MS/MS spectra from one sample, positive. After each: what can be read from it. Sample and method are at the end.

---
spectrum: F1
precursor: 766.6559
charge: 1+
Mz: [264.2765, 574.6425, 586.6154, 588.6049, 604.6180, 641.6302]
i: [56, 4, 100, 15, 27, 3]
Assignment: Ion formula C46H88NO7+; adduct and structure open. A better scan would help confirm this. RT 23.5 min.

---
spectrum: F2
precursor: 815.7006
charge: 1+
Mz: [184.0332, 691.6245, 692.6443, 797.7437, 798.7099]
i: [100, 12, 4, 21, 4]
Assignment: Tentative composition C47H96N2O6P+. A better scan would help confirm this. Much of the strong signal is not assigned to this ion. RT 24.0 min.

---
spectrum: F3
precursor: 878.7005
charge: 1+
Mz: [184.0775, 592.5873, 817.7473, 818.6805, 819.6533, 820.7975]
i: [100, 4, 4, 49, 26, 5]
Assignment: Tentative composition C52H97NO7P+. RT 24.0 min.

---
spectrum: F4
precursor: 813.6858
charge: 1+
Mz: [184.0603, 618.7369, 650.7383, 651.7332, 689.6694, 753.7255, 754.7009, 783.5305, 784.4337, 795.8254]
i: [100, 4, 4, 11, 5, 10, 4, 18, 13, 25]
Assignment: Tentative composition C47H94N2O6P+. RT 23.8 min.

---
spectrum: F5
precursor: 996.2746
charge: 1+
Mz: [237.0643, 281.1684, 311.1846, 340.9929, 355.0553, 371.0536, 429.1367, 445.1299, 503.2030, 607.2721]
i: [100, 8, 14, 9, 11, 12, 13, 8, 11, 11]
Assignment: Reads as siloxane background ion. A better scan would help confirm this. RT 23.8 min.

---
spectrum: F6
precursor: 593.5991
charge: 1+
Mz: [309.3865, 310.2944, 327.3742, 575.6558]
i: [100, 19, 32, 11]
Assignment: Ion formula C38H77N2O2+; adduct and structure open. A better scan would help confirm this. Much of the strong signal is not assigned to this ion. RT 23.9 min.

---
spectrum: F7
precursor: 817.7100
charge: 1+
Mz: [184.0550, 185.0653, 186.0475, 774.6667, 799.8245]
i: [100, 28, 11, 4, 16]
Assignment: Tentative composition C47H96N2O6P+. What was isolated is the M+2 isotope of that ion. RT 23.5 min.

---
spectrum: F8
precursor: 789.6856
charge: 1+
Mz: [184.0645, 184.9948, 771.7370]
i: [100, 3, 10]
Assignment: A weak lead: PE-Cer 43:0;O2, C45H93N2O6P, [M+H]+. A better scan would help confirm this. RT 23.7 min.

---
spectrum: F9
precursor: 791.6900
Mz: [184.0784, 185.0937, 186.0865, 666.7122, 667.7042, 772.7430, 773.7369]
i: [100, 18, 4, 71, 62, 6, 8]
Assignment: Tentative composition C45H94N2O6P+. What was isolated is the M+2 isotope of that ion. RT 23.6 min.

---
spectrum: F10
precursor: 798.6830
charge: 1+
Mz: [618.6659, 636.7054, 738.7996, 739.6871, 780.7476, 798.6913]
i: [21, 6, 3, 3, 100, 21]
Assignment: Tentative composition C47H92NO8+. A better scan would help confirm this. Much of the strong signal is not assigned to this ion. RT 24.0 min.

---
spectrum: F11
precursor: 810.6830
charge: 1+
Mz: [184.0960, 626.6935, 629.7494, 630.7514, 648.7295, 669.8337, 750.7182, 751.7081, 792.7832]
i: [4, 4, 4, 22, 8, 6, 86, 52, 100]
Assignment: Tentative composition C48H92NO8+. A better scan would help confirm this. Much of the strong signal is not assigned to this ion. RT 23.5 min.

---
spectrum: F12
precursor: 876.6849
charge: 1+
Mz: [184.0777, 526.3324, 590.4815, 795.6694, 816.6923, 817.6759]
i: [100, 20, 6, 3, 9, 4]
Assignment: Tentative composition C52H95NO7P+. Much of the strong signal is not assigned to this ion. RT 23.7 min.

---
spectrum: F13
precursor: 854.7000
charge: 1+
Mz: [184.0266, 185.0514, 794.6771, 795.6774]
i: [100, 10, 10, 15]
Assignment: Tentative composition C50H97NO7P+. A better scan would help confirm this. RT 24.0 min.

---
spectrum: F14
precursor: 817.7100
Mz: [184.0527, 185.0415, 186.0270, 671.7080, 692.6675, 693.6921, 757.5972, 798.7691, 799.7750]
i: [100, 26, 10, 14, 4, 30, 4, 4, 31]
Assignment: A weak lead: SM 42:1;O2, C47H95N2O6P, [M+H]+. What was isolated is the M+2 isotope of that ion. RT 24.1 min.

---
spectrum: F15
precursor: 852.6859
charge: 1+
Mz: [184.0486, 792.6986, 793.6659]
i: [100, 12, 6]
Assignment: Tentative composition C50H95NO7P+. A better scan would help confirm this. RT 23.9 min.

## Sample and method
MS platform: LTQ Velos ETD
Method: LC-MS/MS lipidomics, positive mode
Run type: pooled QC
Data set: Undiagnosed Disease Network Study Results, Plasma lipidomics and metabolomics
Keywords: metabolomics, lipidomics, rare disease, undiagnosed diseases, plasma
